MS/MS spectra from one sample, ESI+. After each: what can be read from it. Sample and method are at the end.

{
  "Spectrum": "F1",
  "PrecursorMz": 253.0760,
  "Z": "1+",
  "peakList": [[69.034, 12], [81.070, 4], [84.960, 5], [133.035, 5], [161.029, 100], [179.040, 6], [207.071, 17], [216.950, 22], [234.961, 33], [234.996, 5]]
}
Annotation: Losses from the precursor: CH2O2 to 207.071. Small ions: 69.034 C4H5O+. Formula: undetermined. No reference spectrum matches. RT = 0.5 min

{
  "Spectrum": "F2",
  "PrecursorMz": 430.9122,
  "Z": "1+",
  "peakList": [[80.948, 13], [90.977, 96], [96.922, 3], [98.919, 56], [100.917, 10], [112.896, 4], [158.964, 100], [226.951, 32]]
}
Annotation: Probably not a sample metabolite as such: salt cluster ion, C6H6O12Na7+. RT = 0.6 min

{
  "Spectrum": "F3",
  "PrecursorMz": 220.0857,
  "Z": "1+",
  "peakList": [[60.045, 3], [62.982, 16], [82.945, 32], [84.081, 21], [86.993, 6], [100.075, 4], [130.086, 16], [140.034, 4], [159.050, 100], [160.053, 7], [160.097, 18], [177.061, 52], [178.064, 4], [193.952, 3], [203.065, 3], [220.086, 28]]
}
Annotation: Small ions: 130.086 C6H12NO2+, 84.081 C5H10N+. Formula: undetermined. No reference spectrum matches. RT = 0.6 min

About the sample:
Organism: Ursus arctos
Instrument: Q Exactive
Preparation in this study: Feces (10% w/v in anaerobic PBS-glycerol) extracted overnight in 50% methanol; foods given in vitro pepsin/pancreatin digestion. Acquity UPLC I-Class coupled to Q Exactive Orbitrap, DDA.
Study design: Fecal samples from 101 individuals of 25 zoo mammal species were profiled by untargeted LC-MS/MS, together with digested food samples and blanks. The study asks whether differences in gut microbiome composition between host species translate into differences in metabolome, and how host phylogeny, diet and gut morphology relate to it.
Material: feces
Method: LC-MS/MS, Q Exactive, DDA
Extract: 50% methanol
Title: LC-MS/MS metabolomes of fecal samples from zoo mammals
Keywords: Feces
